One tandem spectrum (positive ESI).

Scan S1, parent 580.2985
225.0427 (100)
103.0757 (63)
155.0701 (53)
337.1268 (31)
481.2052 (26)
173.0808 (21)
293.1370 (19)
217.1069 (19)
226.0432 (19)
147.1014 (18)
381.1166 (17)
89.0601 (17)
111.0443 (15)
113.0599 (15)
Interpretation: Small ions: 89.0601 C4H9O2+. tR 4.7 min.

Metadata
Species: Homo sapiens
Instrument: Q Exactive
Run details: blank injection
Study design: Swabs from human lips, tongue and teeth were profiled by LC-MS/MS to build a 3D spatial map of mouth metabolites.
Material: mouth swab
Method: C18 RP-UHPLC, Q Exactive, positive mode
Study: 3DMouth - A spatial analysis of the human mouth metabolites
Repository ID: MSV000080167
